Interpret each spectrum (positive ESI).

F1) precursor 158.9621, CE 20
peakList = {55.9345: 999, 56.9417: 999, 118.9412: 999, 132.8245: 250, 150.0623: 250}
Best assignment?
Reads as inorganic or metal-containing ion. Confidence 0.65. tR 0.3 min.

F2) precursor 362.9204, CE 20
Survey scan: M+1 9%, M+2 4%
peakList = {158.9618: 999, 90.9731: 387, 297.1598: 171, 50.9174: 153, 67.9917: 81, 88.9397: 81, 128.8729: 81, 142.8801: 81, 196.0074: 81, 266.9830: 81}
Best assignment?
Reads as inorganic or metal-containing ion. Confidence 0.65. tR 0.3 min.

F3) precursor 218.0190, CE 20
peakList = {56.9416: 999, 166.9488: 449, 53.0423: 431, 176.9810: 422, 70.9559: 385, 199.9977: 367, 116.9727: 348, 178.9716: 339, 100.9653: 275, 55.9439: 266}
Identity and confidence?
Reads as inorganic or metal-containing ion. Confidence 0.65. tR 0.5 min.

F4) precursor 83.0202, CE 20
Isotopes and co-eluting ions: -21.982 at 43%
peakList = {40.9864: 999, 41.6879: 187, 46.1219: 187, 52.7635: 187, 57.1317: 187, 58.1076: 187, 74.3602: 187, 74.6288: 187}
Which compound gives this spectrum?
Ion formula probably CH4N2NaO+. Another ion of the same compound would help confirm this. Much of the strong signal is not assigned to this ion. tR 0.6 min.

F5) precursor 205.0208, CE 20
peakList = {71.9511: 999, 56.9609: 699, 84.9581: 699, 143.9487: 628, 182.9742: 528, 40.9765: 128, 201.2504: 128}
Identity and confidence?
Reads as inorganic or metal-containing ion. Confidence 0.65. tR 0.7 min.

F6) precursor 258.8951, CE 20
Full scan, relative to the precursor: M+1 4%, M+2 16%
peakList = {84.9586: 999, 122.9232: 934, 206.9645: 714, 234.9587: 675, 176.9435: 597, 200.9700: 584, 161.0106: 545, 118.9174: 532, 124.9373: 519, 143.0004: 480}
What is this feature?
Reads as inorganic or metal-containing ion. Confidence 0.65. tR 0.9 min.

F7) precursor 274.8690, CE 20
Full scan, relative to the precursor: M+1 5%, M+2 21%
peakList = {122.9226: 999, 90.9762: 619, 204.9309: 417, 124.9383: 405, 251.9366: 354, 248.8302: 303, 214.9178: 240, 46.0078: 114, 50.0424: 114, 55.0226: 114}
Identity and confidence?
Reads as inorganic or metal-containing ion. Confidence 0.65. tR 0.9 min.

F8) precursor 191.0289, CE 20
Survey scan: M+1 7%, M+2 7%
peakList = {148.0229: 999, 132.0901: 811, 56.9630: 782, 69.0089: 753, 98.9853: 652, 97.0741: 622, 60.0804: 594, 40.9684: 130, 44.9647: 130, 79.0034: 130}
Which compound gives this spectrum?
Losses from the precursor: HNCO to 148.0229. Small ions: 69.0089 C2HN2O+. No formula scored well. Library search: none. tR 1.1 min.

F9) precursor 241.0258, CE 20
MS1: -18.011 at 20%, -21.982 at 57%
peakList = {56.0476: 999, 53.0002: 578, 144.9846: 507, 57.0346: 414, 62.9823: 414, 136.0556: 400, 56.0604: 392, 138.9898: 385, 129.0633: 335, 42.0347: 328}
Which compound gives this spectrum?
Small ions: 57.0346 C3H5O+, 56.0476 C3H6N+, 42.0347 C2H4N+. No formula scored well. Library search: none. tR 1.1 min.

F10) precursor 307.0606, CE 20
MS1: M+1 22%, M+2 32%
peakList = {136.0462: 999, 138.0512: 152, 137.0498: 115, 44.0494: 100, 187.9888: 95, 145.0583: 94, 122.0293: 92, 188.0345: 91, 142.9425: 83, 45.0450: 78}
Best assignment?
Small ions: 145.0583 C5H9N2O3+, 44.0494 C2H6N+. No formula scored well. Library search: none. tR 1.2 min.

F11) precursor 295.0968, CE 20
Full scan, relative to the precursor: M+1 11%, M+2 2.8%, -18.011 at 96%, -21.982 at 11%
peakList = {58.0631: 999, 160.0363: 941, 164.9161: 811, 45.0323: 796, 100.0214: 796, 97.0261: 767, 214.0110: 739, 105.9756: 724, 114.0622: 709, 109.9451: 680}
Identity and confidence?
Small ions: 58.0631 C3H8N+, 45.0323 C2H5O+. No formula scored well. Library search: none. tR 1.3 min.

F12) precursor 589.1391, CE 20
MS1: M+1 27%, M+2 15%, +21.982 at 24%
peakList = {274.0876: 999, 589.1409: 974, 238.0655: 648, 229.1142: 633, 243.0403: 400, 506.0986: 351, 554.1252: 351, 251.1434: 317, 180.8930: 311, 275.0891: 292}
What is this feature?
No formula scored well. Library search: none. tR 1.4 min.

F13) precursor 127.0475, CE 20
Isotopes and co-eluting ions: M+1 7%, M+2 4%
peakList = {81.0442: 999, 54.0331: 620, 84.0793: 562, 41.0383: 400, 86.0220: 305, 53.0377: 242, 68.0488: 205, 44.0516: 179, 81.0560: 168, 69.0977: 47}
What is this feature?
Small ions: 86.0220 C3H4NO2+, 54.0331 C3H4N+. No formula scored well. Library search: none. tR 1.4 min.

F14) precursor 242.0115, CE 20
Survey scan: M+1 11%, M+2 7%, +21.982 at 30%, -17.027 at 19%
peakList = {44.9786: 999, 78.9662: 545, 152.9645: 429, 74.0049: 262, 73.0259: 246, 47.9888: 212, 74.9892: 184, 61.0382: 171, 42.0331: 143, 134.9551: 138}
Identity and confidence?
Ion C6H12NO5S2+, likely [M+H]+ of C6H11NO5S2; structure open. Class: Carboxylic acids and derivatives. A better scan would help confirm this. Confidence 0.85. tR 1.5 min.
Chance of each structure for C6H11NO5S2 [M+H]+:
  0.27 3-Mercaptolactate-cysteine disulfide, NC(CSSCC(O)C(=O)O)C(=O)O
  0.73 other
Assigned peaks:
  42.0331 = C2H4N+
  44.9786 = CHS+
  74.0049 = C2H4NS+
  74.9892 = C2H3OS+
  78.9662 = CH3S2+
  134.9551 = C3H3O2S2+

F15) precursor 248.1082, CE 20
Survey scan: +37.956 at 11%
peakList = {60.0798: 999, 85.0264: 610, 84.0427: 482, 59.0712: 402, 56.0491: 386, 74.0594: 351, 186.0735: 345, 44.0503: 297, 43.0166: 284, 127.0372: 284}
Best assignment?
Ion formula probably C10H18NO6+. A better scan would help confirm this. Confidence 0.71. tR 1.5 min.
Assigned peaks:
  43.0166 = C2H3O+
  44.0503 = C2H6N+
  56.0491 = C3H6N+
  60.0798 = C3H10N+
  74.0594 = C3H8NO+
  84.0427 = C4H6NO+
  85.0264 = C4H5O2+
  127.0372 = C6H7O3+
  186.0735 = C8H12NO4+

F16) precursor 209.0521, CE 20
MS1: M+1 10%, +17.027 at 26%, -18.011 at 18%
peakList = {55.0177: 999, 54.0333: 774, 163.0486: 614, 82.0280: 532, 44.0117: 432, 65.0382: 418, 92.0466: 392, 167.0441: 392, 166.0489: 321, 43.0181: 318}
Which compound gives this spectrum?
Ion formula probably C9H9N2O4+. A better scan would help confirm this. Confidence 0.81. tR 2.1 min.
Assigned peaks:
  43.0181 = C2H3O+
  44.0117 = CH2NO+
  54.0333 = C3H4N+
  55.0177 = C3H3O+
  65.0382 = C5H5+
  82.0280 = C4H4NO+
  163.0486 = C8H7N2O2+
  166.0489 = C8H8NO3+
  167.0441 = C7H7N2O3+

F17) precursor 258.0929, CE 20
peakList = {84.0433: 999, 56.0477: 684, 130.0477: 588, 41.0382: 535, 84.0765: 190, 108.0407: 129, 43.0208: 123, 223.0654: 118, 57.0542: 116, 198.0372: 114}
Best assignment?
Candidate ion formulas, none certain: C11H16NO6+ (score 0.60, explains 69%); C9H17NNaO6+ (score 0.22, explains 79%). The first would be C11H15NO6 as [M+H]+. Under C11H16NO6+: fragments: 198.0372 C8H8NO5+, 130.0477 C5H8NO3+, 84.0433 C4H6NO+, 56.0477 C3H6N+, 41.0382 C3H5+. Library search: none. tR 2.4 min.

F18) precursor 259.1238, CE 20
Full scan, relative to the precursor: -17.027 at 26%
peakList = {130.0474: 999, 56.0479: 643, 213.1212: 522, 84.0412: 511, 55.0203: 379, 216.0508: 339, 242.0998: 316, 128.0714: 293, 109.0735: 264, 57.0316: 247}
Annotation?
Losses from the precursor: NH3 to 242.0998, C8H13NO5 to 56.0479. Small ions: 57.0316 C3H5O+, 56.0479 C3H6N+. No formula scored well. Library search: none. tR 2.5 min.

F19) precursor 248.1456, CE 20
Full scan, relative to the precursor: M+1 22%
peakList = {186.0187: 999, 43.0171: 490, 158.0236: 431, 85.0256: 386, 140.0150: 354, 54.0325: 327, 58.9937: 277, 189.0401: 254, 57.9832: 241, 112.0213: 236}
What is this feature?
Small ions: 54.0325 C3H4N+, 43.0171 C2H3O+. No formula scored well. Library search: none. tR 2.6 min.

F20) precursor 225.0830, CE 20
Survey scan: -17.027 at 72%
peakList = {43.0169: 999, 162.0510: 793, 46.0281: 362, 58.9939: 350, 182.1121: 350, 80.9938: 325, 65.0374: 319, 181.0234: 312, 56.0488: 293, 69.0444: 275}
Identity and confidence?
Small ions: 69.0444 C3H5N2+, 56.0488 C3H6N+, 43.0169 C2H3O+. No formula scored well. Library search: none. tR 2.8 min.

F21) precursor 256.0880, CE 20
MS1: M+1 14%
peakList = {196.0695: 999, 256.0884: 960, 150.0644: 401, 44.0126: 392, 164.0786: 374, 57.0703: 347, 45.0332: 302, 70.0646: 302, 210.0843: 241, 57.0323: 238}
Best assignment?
Losses from the precursor: CH2O2 to 210.0843, C2H4O2 to 196.0695. Small ions: 70.0646 C4H8N+, 57.0703 C4H9+, 57.0323 C3H5O+, 45.0332 C2H5O+. Often a marker: 70.0646 (proline immonium); isomers are possible. No formula scored well. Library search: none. tR 3.2 min.

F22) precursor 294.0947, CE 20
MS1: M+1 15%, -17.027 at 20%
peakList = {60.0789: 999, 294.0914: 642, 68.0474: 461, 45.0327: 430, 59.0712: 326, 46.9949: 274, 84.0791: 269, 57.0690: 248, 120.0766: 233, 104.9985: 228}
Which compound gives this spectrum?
Small ions: 84.0791 C5H10N+, 60.0789 C3H10N+, 57.0690 C4H9+, 45.0327 C2H5O+. Often a marker: 84.0791 (lysine or pipecolate immonium); isomers are possible. No formula scored well. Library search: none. tR 3.3 min.

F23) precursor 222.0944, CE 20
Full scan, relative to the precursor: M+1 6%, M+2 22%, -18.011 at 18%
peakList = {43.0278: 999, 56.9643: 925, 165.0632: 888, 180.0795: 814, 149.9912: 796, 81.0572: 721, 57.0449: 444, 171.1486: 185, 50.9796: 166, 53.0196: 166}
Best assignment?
Small ions: 57.0449 C2H5N2+. No formula scored well. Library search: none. tR 3.3 min.

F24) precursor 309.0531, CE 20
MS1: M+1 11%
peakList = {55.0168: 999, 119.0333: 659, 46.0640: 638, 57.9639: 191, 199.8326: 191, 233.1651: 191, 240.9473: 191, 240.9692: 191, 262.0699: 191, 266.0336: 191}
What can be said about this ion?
Small ions: 55.0168 C3H3O+, 46.0640 C2H8N+. Candidate ion formulas, none certain: C13H13N2O5S+ (score 0.10, explains 50%). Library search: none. tR 3.3 min.

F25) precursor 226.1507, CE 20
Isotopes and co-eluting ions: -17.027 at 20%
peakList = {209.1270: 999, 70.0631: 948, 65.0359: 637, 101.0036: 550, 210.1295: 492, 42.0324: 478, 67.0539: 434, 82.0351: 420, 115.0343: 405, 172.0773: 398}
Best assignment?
Ion formula probably C11H20N3O2+. A better scan would help confirm this. Confidence 0.65. tR 4.0 min.
Assigned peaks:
  42.0324 = C2H4N+
  67.0539 = C5H7+
  70.0631 = C4H8N+
  209.1270 = C11H17N2O2+

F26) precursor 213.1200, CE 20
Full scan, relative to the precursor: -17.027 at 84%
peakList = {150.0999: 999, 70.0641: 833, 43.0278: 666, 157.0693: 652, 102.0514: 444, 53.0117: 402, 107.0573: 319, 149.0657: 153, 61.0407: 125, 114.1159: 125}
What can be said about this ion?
Ion formula probably C10H17N2O3+. Another ion of the same compound would help confirm this. Confidence 0.55. tR 4.0 min.
Assigned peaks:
  53.0117 = C2HN2+
  70.0641 = C4H8N+

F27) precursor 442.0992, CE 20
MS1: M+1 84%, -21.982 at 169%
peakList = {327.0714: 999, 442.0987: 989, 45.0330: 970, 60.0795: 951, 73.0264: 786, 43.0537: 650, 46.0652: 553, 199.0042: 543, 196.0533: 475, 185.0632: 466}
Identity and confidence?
Small ions: 73.0264 C3H5O2+, 60.0795 C3H10N+, 46.0652 C2H8N+, 45.0330 C2H5O+, 43.0537 C3H7+. No formula scored well. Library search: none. tR 4.1 min.

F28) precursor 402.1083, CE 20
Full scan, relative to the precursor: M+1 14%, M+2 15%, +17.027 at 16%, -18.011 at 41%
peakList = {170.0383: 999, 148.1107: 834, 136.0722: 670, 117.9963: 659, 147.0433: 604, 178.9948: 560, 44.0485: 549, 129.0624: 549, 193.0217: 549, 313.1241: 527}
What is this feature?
Small ions: 44.0485 C2H6N+. No formula scored well. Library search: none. tR 4.3 min.

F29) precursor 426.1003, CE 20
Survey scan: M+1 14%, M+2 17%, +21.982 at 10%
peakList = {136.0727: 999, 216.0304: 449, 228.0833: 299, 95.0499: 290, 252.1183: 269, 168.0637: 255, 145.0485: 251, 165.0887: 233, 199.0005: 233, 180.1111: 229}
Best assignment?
No formula scored well. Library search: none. tR 4.3 min.

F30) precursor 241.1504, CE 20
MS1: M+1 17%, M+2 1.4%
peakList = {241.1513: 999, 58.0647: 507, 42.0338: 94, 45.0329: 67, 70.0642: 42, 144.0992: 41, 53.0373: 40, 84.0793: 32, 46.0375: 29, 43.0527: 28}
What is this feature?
Ion formula probably C12H21N2O3+. Confidence 0.88. tR 4.4 min.
Assigned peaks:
  42.0338 = C2H4N+
  43.0527 = C3H7+
  45.0329 = C2H5O+
  53.0373 = C4H5+
  58.0647 = C3H8N+
  70.0642 = C4H8N+
  84.0793 = C5H10N+
  241.1513 = C12H21N2O3+ precursor

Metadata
Organism or sample type: Homo sapiens
MS platform: Bruker TIMS tof MS
This injection: extract: untreated raw urine; material: urine; sample source: Urine; factor: Metabolite peak Area; chromatography: Reversed phase; Bruker Intensity Solo 1.8 C18-2 (2.1 × 100 mm 1.8 μm 90 Å)
Study: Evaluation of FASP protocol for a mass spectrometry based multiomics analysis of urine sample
